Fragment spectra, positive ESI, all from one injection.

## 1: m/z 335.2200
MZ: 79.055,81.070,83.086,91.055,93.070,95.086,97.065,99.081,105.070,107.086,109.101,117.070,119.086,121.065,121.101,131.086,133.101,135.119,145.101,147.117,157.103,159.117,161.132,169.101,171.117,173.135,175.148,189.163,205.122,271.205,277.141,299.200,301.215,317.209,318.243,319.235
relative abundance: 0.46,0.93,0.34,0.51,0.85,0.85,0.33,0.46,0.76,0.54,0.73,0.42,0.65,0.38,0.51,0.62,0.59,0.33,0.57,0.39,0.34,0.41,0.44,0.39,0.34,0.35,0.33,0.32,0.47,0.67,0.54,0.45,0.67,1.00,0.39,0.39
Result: Mass differences fit H2O to 317.209, 2 H2O to 299.200, CH2O2 + H2O to 271.205, C6H10O4 to 189.163. Small ions: 171.117 C13H15+, 161.132 C12H17+, 159.117 C12H15+, 147.117 C11H15+, 145.101 C11H13+, 131.086 C10H11+, 121.101 C9H13+, 119.086 C9H11+, 117.070 C9H9+, 109.101 C8H13+, 107.086 C8H11+, 105.070 C8H9+, 99.081 C6H11O+, 97.065 C6H9O+, 95.086 C7H11+, 93.070 C7H9+, 91.055 C7H7+, 83.086 C6H11+, 81.070 C6H9+, 79.055 C6H7+. Ranked ion formulas (unconfirmed): C18H32NaO4+ 0.11. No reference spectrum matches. Elutes at 4.1 min.

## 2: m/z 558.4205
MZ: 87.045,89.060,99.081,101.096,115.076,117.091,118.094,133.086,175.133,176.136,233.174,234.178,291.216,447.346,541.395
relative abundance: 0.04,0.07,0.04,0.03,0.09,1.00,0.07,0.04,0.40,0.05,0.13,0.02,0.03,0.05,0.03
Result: Tentatively PPG (9), CC(O)COC(C)COC(C)COC(C)COC(C)COC(C)COC(C)COC(C)COC(C)CO (C27H56O10, [M+NH4]+). Elutes at 4.1 min.
Structure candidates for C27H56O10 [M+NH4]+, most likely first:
- PPG (9), CC(O)COC(C)COC(C)COC(C)COC(C)COC(C)COC(C)COC(C)COC(C)CO: 0.66
- something else: 0.34
Peak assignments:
- 89.060: C4H9O2+
- 99.081: C6H11O+
- 115.076: C6H11O2+
- 117.091: C6H13O2+
- 175.133: C9H19O3+
- 233.174: C12H25O4+

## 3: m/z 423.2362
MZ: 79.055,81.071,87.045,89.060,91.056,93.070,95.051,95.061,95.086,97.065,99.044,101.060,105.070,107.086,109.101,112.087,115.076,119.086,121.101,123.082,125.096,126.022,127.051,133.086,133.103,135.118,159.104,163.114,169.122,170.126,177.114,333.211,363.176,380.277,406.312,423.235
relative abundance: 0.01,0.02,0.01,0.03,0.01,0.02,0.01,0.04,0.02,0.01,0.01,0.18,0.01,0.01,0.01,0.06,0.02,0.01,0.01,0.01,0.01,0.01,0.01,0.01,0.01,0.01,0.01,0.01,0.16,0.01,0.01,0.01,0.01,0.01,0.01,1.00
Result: Best ion formula, uncertain: C21H36NaO7+. This ion alone may not settle the call. Elutes at 4.1 min.
Peak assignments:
- 81.071: C6H9+
- 87.045: C4H7O2+
- 89.060: C4H9O2+
- 93.070: C7H9+
- 95.086: C7H11+
- 99.044: C5H7O2+
- 101.060: C5H9O2+
- 105.070: C8H9+
- 107.086: C8H11+
- 109.101: C8H13+
- 115.076: C6H11O2+
- 119.086: C9H11+
- 121.101: C9H13+
- 125.096: C8H13O+
- 169.122: C10H17O2+
- 363.176: C18H28NaO6+ loss of C3H8O
- 423.235: C21H36NaO7+ precursor

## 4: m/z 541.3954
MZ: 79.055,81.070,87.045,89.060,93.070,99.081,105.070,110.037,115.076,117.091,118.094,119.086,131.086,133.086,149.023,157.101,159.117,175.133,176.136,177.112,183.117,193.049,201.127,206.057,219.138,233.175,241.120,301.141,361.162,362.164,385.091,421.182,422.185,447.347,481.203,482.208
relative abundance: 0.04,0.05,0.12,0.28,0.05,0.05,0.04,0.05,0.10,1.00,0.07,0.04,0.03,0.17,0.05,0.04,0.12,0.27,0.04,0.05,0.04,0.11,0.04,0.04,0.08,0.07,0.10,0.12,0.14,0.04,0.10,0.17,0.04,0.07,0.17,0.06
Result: [M+H]+ of C27H56O10, probably PPG (9), CC(O)COC(C)COC(C)COC(C)COC(C)COC(C)COC(C)COC(C)COC(C)CO. Elutes at 4.2 min.
Structure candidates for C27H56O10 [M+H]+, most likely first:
- PPG (9), CC(O)COC(C)COC(C)COC(C)COC(C)COC(C)COC(C)COC(C)COC(C)CO: 0.85
- something else: 0.15
Peak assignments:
- 81.070: C6H9+
- 87.045: C4H7O2+
- 89.060: C4H9O2+
- 93.070: C7H9+
- 99.081: C6H11O+
- 105.070: C8H9+
- 115.076: C6H11O2+
- 117.091: C6H13O2+
- 119.086: C9H11+
- 149.023: C8H5O3+
- 159.117: C12H15+
- 175.133: C9H19O3+
- 177.112: C8H17O4+
- 183.117: C14H15+
- 193.049: C10H9O4+
- 219.138: C14H19O2+
- 233.175: C12H25O4+

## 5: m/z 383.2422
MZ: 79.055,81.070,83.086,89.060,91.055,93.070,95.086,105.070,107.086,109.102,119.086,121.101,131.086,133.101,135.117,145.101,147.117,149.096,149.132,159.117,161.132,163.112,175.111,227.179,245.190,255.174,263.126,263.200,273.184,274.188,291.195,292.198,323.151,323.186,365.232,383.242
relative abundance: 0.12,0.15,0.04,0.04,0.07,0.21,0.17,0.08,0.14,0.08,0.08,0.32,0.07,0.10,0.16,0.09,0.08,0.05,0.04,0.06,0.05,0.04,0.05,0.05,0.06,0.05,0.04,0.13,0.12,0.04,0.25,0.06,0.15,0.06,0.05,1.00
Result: Tentatively the lipid MG 18:3;O3 (C21H36O7, [M+H-H2O]+). Elutes at 4.2 min.
Peak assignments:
- 79.055: C6H7+
- 81.070: C6H9+
- 83.086: C6H11+
- 91.055: C7H7+
- 93.070: C7H9+
- 95.086: C7H11+
- 105.070: C8H9+
- 107.086: C8H11+
- 109.102: C8H13+
- 119.086: C9H11+
- 121.101: C9H13+
- 131.086: C10H11+
- 135.117: C10H15+
- 145.101: C11H13+
- 147.117: C11H15+
- 149.096: C10H13O+
- 149.132: C11H17+
- 159.117: C12H15+
- 161.132: C12H17+
- 163.112: C11H15O+
- 175.111: C12H15O+
- 245.190: C17H25O+
- 255.174: C18H23O+
- 263.200: C17H27O2+
- 273.184: C18H25O2+
- 291.195: C18H27O3+ loss of C3H8O3
- 323.186: C18H27O5+ loss of C3H8O
- 365.232: C21H33O5+ loss of H2O
- 383.242: C21H35O6+ precursor

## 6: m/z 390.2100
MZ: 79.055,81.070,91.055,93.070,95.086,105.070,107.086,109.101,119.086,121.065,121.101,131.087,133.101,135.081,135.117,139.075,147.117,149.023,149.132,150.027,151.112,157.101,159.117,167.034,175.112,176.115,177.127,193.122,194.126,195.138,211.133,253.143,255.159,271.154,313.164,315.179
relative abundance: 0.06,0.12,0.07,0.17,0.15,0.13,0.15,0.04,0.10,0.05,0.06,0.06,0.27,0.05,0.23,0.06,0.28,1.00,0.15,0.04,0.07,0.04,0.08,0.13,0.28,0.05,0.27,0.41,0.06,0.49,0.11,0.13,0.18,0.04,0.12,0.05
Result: Likely formula C18H28O8 ([M+NH4]+, ion C18H32NO8+). Elutes at 4.2 min.
Peak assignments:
- 79.055: C6H7+
- 81.070: C6H9+
- 91.055: C7H7+
- 93.070: C7H9+
- 95.086: C7H11+
- 105.070: C8H9+
- 107.086: C8H11+
- 109.101: C8H13+
- 119.086: C9H11+
- 121.065: C8H9O+
- 121.101: C9H13+
- 135.081: C9H11O+
- 135.117: C10H15+
- 139.075: C8H11O2+
- 147.117: C11H15+
- 149.023: C8H5O3+
- 149.132: C11H17+
- 151.112: C10H15O+
- 159.117: C12H15+
- 167.034: C8H7O4+
- 175.112: C12H15O+
- 177.127: C12H17O+
- 193.122: C12H17O2+
- 195.138: C12H19O2+
- 211.133: C12H19O3+
- 253.143: C14H21O4+
- 255.159: C14H23O4+
- 271.154: C14H23O5+
- 313.164: C16H25O6+ loss of C2H7NO2
- 315.179: C16H27O6+ loss of C2H5NO2

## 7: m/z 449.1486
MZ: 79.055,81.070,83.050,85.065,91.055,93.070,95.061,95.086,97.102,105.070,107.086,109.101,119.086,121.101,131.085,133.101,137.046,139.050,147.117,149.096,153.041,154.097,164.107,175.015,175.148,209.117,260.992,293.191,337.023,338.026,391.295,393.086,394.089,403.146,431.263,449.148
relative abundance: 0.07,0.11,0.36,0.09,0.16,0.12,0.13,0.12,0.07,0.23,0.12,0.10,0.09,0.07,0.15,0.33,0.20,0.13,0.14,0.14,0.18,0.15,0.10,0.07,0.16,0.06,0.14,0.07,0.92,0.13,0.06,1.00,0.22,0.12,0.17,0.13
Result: Best ion formula, uncertain: C19H31O8P2+. This scan alone may not settle the call. Elutes at 4.2 min.
Structure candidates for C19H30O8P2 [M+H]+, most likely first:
- CC(C)(C)c1ccc(OP2(=O)OCC3(COP(=O)(O)OC3)CO2)c(C(C)(C)C)c1: 0.28
- something else: 0.72
Peak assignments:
- 79.055: C6H7+
- 81.070: C6H9+
- 83.050: C5H7O+
- 85.065: C5H9O+
- 91.055: C7H7+
- 93.070: C7H9+
- 95.086: C7H11+
- 97.102: C7H13+
- 105.070: C8H9+
- 107.086: C8H11+
- 109.101: C8H13+
- 119.086: C9H11+
- 121.101: C9H13+
- 131.085: C10H11+
- 147.117: C11H15+
- 149.096: C10H13O+
- 175.015: C6H8O4P+
- 175.148: C13H19+
- 209.117: C12H17O3+
- 260.992: C5H11O8P2+
- 337.023: C11H15O8P2+
- 393.086: C15H23O8P2+ loss of C4H8
- 403.146: C18H29O6P2+ loss of CH2O2
- 449.148: C19H31O8P2+ precursor

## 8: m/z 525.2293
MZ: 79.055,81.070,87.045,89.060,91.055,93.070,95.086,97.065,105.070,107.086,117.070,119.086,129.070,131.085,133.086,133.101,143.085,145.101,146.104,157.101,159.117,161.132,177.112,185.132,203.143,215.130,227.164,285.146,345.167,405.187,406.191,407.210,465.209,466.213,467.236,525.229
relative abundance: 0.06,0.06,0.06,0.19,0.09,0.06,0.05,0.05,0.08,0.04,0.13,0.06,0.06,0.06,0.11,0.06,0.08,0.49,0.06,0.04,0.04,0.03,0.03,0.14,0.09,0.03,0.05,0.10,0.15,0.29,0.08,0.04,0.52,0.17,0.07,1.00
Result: Likely formula C24H38O11 ([M+Na]+, ion C24H38NaO11+). Elutes at 4.2 min.
Peak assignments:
- 79.055: C6H7+
- 81.070: C6H9+
- 87.045: C4H7O2+
- 89.060: C4H9O2+
- 91.055: C7H7+
- 93.070: C7H9+
- 95.086: C7H11+
- 97.065: C6H9O+
- 105.070: C8H9+
- 107.086: C8H11+
- 117.070: C9H9+
- 119.086: C9H11+
- 129.070: C10H9+
- 131.085: C10H11+
- 143.085: C11H11+
- 145.101: C11H13+
- 157.101: C12H13+
- 159.117: C12H15+
- 161.132: C12H17+
- 177.112: C8H17O4+
- 185.132: C14H17+
- 203.143: C14H19O+
- 285.146: C16H22NaO3+
- 345.167: C18H26NaO5+
- 405.187: C20H30NaO7+
- 465.209: C22H34NaO9+ loss of C2H4O2
- 525.229: C24H38NaO11+ precursor

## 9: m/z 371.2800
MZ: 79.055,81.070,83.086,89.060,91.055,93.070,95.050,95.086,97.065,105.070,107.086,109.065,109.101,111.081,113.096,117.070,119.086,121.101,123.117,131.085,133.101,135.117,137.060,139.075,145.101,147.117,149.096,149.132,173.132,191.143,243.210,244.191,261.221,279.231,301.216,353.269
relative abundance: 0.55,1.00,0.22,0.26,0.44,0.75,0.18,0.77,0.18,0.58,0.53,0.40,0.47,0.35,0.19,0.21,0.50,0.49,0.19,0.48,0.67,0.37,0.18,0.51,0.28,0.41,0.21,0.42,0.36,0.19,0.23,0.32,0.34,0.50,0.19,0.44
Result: Mass differences fit H2O to 353.269. Ranked ion formulas (unconfirmed): C21H39O5+ 0.90. The first would be C21H38O5 as [M+H]+. Assuming C21H39O5+: assigned ions: 353.269 C21H37O4+, 301.216 C20H29O2+, 279.231 C18H31O2+, 261.221 C18H29O+, 243.210 C18H27+, 191.143 C13H19O+, 173.132 C13H17+, 149.132 C11H17+, 149.096 C10H13O+, 147.117 C11H15+, 145.101 C11H13+, 139.075 C8H11O2+, 137.060 C8H9O2+, 135.117 C10H15+, 131.085 C10H11+, 123.117 C9H15+, 121.101 C9H13+, 119.086 C9H11+, 117.070 C9H9+, 113.096 C7H13O+, 111.081 C7H11O+, 109.101 C8H13+, 109.065 C7H9O+, 107.086 C8H11+, 105.070 C8H9+, 97.065 C6H9O+, 95.086 C7H11+, 95.050 C6H7O+, 93.070 C7H9+, 91.055 C7H7+, 83.086 C6H11+, 81.070 C6H9+, 79.055 C6H7+. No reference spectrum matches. Elutes at 4.2 min.

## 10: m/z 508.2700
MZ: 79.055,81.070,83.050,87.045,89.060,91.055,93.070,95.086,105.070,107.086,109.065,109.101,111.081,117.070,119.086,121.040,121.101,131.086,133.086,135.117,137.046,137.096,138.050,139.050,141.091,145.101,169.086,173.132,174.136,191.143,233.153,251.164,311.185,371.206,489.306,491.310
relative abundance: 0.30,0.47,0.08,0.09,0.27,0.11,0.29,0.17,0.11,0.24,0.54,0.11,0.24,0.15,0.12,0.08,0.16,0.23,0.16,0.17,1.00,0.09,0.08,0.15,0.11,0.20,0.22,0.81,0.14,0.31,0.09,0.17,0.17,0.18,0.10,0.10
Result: Small ions: 173.132 C13H17+, 145.101 C11H13+, 139.050 C6H7N2O2+, 135.117 C10H15+, 131.086 C10H11+, 121.101 C9H13+, 119.086 C9H11+, 117.070 C9H9+, 109.101 C8H13+, 107.086 C8H11+, 105.070 C8H9+, 95.086 C7H11+, 93.070 C7H9+, 91.055 C7H7+, 89.060 C4H9O2+, 87.045 C4H7O2+, 83.050 C5H7O+, 81.070 C6H9+, 79.055 C6H7+. Ranked ion formulas (unconfirmed): C25H43NNaO6S+ 0.12. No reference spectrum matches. Elutes at 4.2 min.

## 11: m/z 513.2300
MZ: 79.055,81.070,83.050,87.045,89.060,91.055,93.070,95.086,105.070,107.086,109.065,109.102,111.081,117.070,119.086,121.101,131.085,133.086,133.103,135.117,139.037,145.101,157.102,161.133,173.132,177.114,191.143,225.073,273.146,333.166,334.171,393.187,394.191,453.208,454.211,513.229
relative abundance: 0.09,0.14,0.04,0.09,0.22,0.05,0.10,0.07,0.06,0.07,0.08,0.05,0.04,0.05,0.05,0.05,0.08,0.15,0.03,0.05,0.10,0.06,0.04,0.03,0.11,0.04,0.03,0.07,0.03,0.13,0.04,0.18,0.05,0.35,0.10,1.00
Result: Likely formula C23H38O11 ([M+Na]+, ion C23H38NaO11+). Elutes at 4.3 min.
Peak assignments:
- 79.055: C6H7+
- 81.070: C6H9+
- 83.050: C5H7O+
- 87.045: C4H7O2+
- 89.060: C4H9O2+
- 91.055: C7H7+
- 93.070: C7H9+
- 95.086: C7H11+
- 105.070: C8H9+
- 107.086: C8H11+
- 109.065: C7H9O+
- 109.102: C8H13+
- 111.081: C7H11O+
- 117.070: C9H9+
- 119.086: C9H11+
- 121.101: C9H13+
- 131.085: C10H11+
- 135.117: C10H15+
- 139.037: C5H8NaO3+
- 145.101: C11H13+
- 157.102: C12H13+
- 161.133: C12H17+
- 173.132: C13H17+
- 191.143: C13H19O+
- 225.073: C9H14NaO5+
- 273.146: C15H22NaO3+
- 333.166: C17H26NaO5+
- 393.187: C19H30NaO7+
- 453.208: C21H34NaO9+ loss of C2H4O2
- 513.229: C23H38NaO11+ precursor

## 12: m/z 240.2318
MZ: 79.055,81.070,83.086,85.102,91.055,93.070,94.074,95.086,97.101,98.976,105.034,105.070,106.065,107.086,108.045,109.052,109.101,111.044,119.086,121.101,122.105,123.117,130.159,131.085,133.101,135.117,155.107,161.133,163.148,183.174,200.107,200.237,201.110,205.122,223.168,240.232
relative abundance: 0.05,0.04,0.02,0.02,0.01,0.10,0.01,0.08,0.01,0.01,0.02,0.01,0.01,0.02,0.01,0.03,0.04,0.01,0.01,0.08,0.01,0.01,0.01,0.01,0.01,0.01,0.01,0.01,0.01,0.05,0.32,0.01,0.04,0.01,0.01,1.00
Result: Best ion formula, uncertain: C15H30NO+. This spectrum alone may not be enough to confirm it. Elutes at 4.3 min.
Peak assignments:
- 79.055: C6H7+
- 81.070: C6H9+
- 83.086: C6H11+
- 85.102: C6H13+
- 93.070: C7H9+
- 95.086: C7H11+
- 107.086: C8H11+
- 109.101: C8H13+
- 121.101: C9H13+
- 130.159: C8H20N+
- 183.174: C12H23O+ loss of C3H7N
- 240.232: C15H30NO+ precursor

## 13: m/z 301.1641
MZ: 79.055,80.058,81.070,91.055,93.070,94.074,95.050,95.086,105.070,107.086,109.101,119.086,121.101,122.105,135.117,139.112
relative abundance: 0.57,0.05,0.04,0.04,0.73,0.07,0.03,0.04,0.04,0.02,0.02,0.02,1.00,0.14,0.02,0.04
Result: Likely formula C15H24O6 ([M+H]+, ion C15H25O6+). Elutes at 4.3 min.
Peak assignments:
- 79.055: C6H7+
- 81.070: C6H9+
- 91.055: C7H7+
- 93.070: C7H9+
- 121.101: C9H13+

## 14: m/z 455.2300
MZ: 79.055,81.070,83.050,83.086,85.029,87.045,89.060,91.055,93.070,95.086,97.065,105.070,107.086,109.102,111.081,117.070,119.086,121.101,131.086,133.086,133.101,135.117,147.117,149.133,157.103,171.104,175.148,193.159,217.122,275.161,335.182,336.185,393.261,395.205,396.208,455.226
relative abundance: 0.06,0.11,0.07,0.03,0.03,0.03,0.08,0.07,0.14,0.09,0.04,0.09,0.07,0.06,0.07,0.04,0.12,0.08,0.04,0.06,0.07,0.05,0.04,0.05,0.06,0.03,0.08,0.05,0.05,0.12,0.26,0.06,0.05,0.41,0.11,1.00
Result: Small ions: 149.133 C11H17+, 147.117 C11H15+, 135.117 C10H15+, 131.086 C10H11+, 121.101 C9H13+, 119.086 C9H11+, 117.070 C9H9+, 109.102 C8H13+, 107.086 C8H11+, 105.070 C8H9+, 97.065 C6H9O+, 95.086 C7H11+, 93.070 C7H9+, 91.055 C7H7+, 89.060 C4H9O2+, 87.045 C4H7O2+, 85.029 C4H5O2+, 83.086 C6H11+, 83.050 C5H7O+, 81.070 C6H9+, 79.055 C6H7+. Formula: undetermined. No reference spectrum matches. Elutes at 4.3 min.

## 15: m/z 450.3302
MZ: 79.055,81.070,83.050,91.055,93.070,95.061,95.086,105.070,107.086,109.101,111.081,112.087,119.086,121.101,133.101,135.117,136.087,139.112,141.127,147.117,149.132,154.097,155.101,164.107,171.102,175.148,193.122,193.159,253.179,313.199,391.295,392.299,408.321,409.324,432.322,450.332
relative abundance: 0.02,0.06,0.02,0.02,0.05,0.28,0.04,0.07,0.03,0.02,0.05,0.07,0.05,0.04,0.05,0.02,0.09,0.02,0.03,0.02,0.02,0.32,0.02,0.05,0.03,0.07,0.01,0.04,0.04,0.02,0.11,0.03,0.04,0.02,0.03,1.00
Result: Best ion formula, uncertain: C25H44N3O4+. Elutes at 4.3 min.
Peak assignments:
- 79.055: C6H7+
- 81.070: C6H9+
- 83.050: C5H7O+
- 91.055: C7H7+
- 93.070: C7H9+
- 95.061: C5H7N2+
- 95.086: C7H11+
- 105.070: C8H9+
- 107.086: C8H11+
- 109.101: C8H13+
- 111.081: C7H11O+
- 112.087: C5H10N3+
- 119.086: C9H11+
- 121.101: C9H13+
- 135.117: C10H15+
- 136.087: C7H10N3+
- 139.112: C9H15O+
- 141.127: C9H17O+
- 147.117: C11H15+
- 149.132: C11H17+
- 154.097: C7H12N3O+
- 164.107: C10H14NO+
- 171.102: C9H15O3+
- 175.148: C13H19+
- 193.122: C12H17O2+
- 193.159: C13H21O+
- 253.179: C15H25O3+
- 391.295: C23H39N2O3+ loss of C2H5NO
- 408.321: C23H42N3O3+ loss of C2H2O
- 432.322: C25H42N3O3+ loss of H2O
- 450.332: C25H44N3O4+ precursor

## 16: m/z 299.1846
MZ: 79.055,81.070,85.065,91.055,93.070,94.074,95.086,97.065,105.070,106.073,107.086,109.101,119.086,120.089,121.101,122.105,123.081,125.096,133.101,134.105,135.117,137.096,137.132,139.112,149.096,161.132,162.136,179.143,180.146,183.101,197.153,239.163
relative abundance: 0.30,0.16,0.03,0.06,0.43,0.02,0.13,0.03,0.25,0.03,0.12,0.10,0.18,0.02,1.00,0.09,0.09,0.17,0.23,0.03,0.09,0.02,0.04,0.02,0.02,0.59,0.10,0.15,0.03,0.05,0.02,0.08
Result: Likely formula C16H26O5 ([M+H]+, ion C16H27O5+). Elutes at 4.3 min.
Peak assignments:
- 79.055: C6H7+
- 81.070: C6H9+
- 91.055: C7H7+
- 93.070: C7H9+
- 95.086: C7H11+
- 105.070: C8H9+
- 107.086: C8H11+
- 109.101: C8H13+
- 119.086: C9H11+
- 121.101: C9H13+
- 123.081: C8H11O+
- 125.096: C8H13O+
- 135.117: C10H15+
- 137.132: C10H17+
- 161.132: C12H17+
- 179.143: C12H19O+
- 183.101: C10H15O3+
- 239.163: C14H23O3+ loss of C2H4O2

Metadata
Organism or sample type: Homo sapiens
Acquired on: Q Exactive
Preparation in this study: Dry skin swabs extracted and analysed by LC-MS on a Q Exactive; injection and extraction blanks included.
Time: 10 days since placement
Material: skin swab, left hip (dry swab)
Clinical group: post rupture
Study: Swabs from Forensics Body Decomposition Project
